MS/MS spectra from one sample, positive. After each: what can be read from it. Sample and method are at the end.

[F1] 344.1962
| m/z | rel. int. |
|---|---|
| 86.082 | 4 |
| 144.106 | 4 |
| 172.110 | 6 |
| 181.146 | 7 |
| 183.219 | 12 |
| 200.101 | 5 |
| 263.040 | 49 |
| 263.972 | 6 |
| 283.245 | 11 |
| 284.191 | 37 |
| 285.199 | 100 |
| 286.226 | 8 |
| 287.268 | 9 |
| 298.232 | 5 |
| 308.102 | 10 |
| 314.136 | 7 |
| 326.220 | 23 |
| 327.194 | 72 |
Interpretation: Tentative composition C19H26N3O3+. Eluted at 232 s.

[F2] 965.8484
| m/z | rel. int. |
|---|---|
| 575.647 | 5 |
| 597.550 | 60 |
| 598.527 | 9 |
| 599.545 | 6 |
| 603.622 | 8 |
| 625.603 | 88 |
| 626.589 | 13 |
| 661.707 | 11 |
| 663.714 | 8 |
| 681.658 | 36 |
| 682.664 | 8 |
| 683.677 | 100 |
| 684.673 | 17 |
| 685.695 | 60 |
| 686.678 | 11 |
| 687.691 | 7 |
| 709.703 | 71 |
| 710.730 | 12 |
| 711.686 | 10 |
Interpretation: Ion formula C61H114NaO6+; adduct and structure open. This scan alone may not settle the call. Eluted at 1773 s.

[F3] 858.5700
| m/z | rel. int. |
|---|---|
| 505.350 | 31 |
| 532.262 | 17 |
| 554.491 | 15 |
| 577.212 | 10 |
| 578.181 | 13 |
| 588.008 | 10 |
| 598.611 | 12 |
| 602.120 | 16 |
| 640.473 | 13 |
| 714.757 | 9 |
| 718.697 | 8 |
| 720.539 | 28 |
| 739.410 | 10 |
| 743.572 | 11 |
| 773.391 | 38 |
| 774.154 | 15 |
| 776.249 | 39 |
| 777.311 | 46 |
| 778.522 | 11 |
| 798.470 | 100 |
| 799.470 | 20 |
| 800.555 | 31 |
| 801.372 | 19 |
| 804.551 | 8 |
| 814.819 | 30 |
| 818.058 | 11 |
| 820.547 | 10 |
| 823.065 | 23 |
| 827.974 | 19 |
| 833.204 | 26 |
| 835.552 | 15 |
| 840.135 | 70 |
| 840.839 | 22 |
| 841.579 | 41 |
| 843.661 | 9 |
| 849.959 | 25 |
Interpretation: Tentative composition C49H80NO11+. Some main peaks are unassigned, so the spectrum may be mixed. Eluted at 747 s.

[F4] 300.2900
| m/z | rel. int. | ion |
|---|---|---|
| 95.085 | 4 | C7H11+ |
| 109.101 | 3 | C8H13+ |
| 239.237 | 6 | C16H31O+ (loss of C2H7NO) |
| 282.279 | 11 | C18H36NO+ (loss of H2O) |
| 283.263 | 47 | C18H35O2+ (loss of NH3) |
| 300.289 | 100 | C18H38NO2+ precursor |
Interpretation: [M+H]+ of C18H37NO2; probably Palmitoylethanolamide, CCCCCCCCCCCCCCCC(=O)NCCO or a near isomer. Class: Organonitrogen compounds. (p = 0.74). Eluted at 526 s.
Structure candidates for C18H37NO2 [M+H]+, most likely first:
Palmitoylethanolamide, CCCCCCCCCCCCCCCC(=O)NCCO 0.74
2-aminoethyl hexadecanoate, CCCCCCCCCCCCCCCC(=O)OCCN 0.04
none of these 0.22

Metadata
Acquired on: LTQ Velos ETD
Run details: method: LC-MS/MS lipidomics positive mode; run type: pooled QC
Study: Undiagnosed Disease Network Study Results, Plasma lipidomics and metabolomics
